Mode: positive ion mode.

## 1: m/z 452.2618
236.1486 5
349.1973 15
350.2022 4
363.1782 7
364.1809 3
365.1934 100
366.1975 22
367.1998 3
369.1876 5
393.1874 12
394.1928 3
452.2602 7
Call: Ion formula probably C22H39NNaO7+. This ion alone may not settle the call. tR 4.7 min.
Annotated peaks: 452.2602 = C22H39NNaO7+ (precursor) | 393.1874 = C19H30NaO7+ | 369.1876 = C17H30NaO7+ | 365.1934 = C18H30NaO6+ | 363.1782 = C18H28NaO6+ | 349.1973 = C18H30NaO5+

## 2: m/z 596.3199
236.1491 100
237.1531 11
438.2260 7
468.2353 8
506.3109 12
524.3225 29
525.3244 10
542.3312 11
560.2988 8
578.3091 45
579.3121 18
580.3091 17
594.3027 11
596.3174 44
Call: Losses from the precursor: H2O to 578.3091. Formula: undetermined. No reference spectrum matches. tR 4.7 min.

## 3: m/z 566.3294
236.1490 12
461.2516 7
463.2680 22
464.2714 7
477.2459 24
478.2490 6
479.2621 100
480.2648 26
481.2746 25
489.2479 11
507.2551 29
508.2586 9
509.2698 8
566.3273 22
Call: Likely formula C28H49NO9 ([M+Na]+, ion C28H49NNaO9+). This ion alone may not settle the call. tR 4.7 min.
Annotated peaks: 566.3273 = C28H49NNaO9+ (precursor) | 509.2698 = C25H42NaO9+ | 507.2551 = C25H40NaO9+ | 477.2459 = C24H38NaO8+

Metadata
Listed for the study as a whole: Ulva, Gracilaria, Asparagopsis, Halymenia
Mass spectrometer: maXis
Preparation in this study: 50% methanol/water extracts of dried seaweed; LC-MS/MS on a Bruker maXis qTOF.
Study design: Untargeted LC-MS/MS profiling of extracts from different seaweed species collected in Hawaii. The design compares species; there are no interventions.
This injection: extract: 50% methanol/water; material: seaweed thallus
Data set: Macroalgae samples from Kona, HI
Repository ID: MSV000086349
